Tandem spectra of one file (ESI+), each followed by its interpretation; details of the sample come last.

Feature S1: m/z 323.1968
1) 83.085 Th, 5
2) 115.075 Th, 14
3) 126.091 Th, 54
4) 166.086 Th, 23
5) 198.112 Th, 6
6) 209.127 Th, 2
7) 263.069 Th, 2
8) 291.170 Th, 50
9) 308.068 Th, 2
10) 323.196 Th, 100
C17H27N2O4+; most likely C17H26N2O4 as [M+H]+. No structure assigned. (p = 0.73). Retention time: 307 s.
Annotated peaks: 83.085 C6H11+; 115.075 C6H11O2+; 126.091 C7H12NO+; 166.086 C9H12NO2+; 198.112 C10H16NO3+; 291.170 C16H23N2O3+ loss of CH4O; 323.196 C17H27N2O4+ (precursor)

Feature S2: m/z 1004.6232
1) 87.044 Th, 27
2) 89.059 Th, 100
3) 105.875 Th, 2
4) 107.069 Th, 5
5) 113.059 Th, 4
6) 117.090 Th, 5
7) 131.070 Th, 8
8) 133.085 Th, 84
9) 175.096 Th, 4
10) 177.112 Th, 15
Likely OCCOCCOCCOCCOCCOCCOCCOCCOCCOCCOCCOCCOCCOCCOCCOCCOCCOCCOCCOCCOCCOCCO (C44H90O23, [M+NH4]+). Likely class: Organooxygen compounds. (p = 0.75). Retention time: 305 s.
Annotated peaks: 87.044 C4H7O2+; 89.059 C4H9O2+; 107.069 C4H11O3+; 117.090 C6H13O2+; 131.070 C6H11O3+; 133.085 C6H13O3+; 175.096 C8H15O4+; 177.112 C8H17O4+
Candidates for C44H90O23 [M+NH4]+, with the chance of each: OCCOCCOCCOCCOCCOCCOCCOCCOCCOCCOCCOCCOCCOCCOCCOCCOCCOCCOCCOCCOCCOCCO: 75%; not listed: 25%

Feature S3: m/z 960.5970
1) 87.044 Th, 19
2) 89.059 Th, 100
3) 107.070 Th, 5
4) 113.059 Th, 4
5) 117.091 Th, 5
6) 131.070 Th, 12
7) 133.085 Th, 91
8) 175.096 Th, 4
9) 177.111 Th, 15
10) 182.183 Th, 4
Likely OCCOCCOCCOCCOCCOCCOCCOCCOCCOCCOCCOCCOCCOCCOCCOCCOCCOCCOCCOCCOCCO (C42H86O22, [M+NH4]+). Likely class: Organooxygen compounds. (p = 0.77). Retention time: 300 s.
Annotated peaks: 87.044 C4H7O2+; 89.059 C4H9O2+; 107.070 C4H11O3+; 117.091 C6H13O2+; 131.070 C6H11O3+; 133.085 C6H13O3+; 177.111 C8H17O4+
Candidates for C42H86O22 [M+NH4]+, with the chance of each: OCCOCCOCCOCCOCCOCCOCCOCCOCCOCCOCCOCCOCCOCCOCCOCCOCCOCCOCCOCCOCCO: 77%; not listed: 23%

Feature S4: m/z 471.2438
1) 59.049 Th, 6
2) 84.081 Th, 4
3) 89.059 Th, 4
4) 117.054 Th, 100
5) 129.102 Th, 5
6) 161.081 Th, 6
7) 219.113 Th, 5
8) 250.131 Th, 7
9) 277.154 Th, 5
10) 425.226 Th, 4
C20H39O12+; most likely C20H38O12 as [M+H]+. No structure assigned. Likely class: Carboxylic acids and derivatives. (p = 0.75). Retention time: 295 s.
Annotated peaks: 59.049 C3H7O+; 117.054 C5H9O3+; 161.081 C7H13O4+
Candidates for C20H38O12 [M+H]+, with the chance of each: COC(=O)COCCOCCOCCOCCOCCOCCOCCOCC(=O)OC: 30%; O=C(O)CCOCCOCCOCCOCCOCCOCCOCCOCCC(=O)O: 22%; not listed: 48%

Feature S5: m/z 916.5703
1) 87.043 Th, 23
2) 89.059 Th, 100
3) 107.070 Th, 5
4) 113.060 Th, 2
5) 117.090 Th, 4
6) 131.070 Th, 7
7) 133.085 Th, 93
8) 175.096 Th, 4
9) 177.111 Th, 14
Likely OCCOCCOCCOCCOCCOCCOCCOCCOCCOCCOCCOCCOCCOCCOCCOCCOCCOCCOCCOCCO (C40H82O21, [M+NH4]+). Likely class: Organooxygen compounds. (p = 0.77). Retention time: 295 s.
Annotated peaks: 87.043 C4H7O2+; 89.059 C4H9O2+; 107.070 C4H11O3+; 117.090 C6H13O2+; 131.070 C6H11O3+; 133.085 C6H13O3+; 177.111 C8H17O4+
Candidates for C40H82O21 [M+NH4]+, with the chance of each: OCCOCCOCCOCCOCCOCCOCCOCCOCCOCCOCCOCCOCCOCCOCCOCCOCCOCCOCCOCCO: 77%; not listed: 23%

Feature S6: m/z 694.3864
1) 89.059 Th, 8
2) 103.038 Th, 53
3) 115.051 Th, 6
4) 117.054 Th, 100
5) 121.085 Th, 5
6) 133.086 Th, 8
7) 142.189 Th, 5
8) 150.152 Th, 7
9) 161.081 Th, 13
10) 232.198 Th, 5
[M+NH4]+ of C29H56O17; best candidate, uncertain: COC(=O)COCCOCCOCCOCCOCCOCCOCCOCCOCCOCCOCCOCCOCC(=O)O. Likely class: Carboxylic acids and derivatives. (p = 0.58). Retention time: 297 s.
Annotated peaks: 89.059 C4H9O2+; 103.038 C4H7O3+; 117.054 C5H9O3+; 121.085 C5H13O3+; 133.086 C6H13O3+; 161.081 C7H13O4+
Candidates for C29H56O17 [M+NH4]+, with the chance of each: COC(=O)COCCOCCOCCOCCOCCOCCOCCOCCOCCOCCOCCOCCOCC(=O)O: 58%; not listed: 42%

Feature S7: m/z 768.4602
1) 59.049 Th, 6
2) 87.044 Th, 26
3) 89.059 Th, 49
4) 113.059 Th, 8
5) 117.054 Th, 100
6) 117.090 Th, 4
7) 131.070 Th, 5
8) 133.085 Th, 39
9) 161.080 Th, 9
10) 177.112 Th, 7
[M+NH4]+ of C33H66O18; best candidate, uncertain: COC(=O)COCCOCCOCCOCCOCCOCCOCCOCCOCCOCCOCCOCCOCCOCCOCCO. Likely class: Carboxylic acids and derivatives. (p = 0.52). Retention time: 306 s.
Annotated peaks: 59.049 C3H7O+; 87.044 C4H7O2+; 89.059 C4H9O2+; 113.059 C6H9O2+; 117.054 C5H9O3+; 117.090 C6H13O2+; 131.070 C6H11O3+; 133.085 C6H13O3+; 161.080 C7H13O4+; 177.112 C8H17O4+
Candidates for C33H66O18 [M+NH4]+, with the chance of each: COC(=O)COCCOCCOCCOCCOCCOCCOCCOCCOCCOCCOCCOCCOCCOCCOCCO: 52%; O=C(O)CCOCCOCCOCCOCCOCCOCCOCCOCCOCCOCCOCCOCCOCCOCCOCCO: 9%; not listed: 39%

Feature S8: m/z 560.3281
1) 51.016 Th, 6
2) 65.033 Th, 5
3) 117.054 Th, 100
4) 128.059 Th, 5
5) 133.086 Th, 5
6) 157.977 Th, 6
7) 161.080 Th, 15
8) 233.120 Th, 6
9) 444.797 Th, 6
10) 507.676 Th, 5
C24H50NO13+; most likely C24H46O13 as [M+NH4]+. No structure assigned. A better scan would help confirm this. (p = 0.92). Retention time: 305 s.
Annotated peaks: 117.054 C5H9O3+; 133.086 C6H13O3+; 161.080 C7H13O4+
Candidates for C24H46O13 [M+NH4]+, with the chance of each: CCOC(=O)CCOCCOCCOCCOCCOCCOCCOCCOCCOCC(=O)OC: 9%; COC(=O)CCCOCCOCCOCCOCCOCCOCCOCCOCCOCC(=O)OC (in silico): 4%; COC(=O)COCCOCCOCCOCCOCCOCCOCCOCCOCCOCC(C)=O (in silico): 3%; not listed: 84%

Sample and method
Source given for the study: environmental samples
Instrument: LTQ Orbitrap Elite
Material: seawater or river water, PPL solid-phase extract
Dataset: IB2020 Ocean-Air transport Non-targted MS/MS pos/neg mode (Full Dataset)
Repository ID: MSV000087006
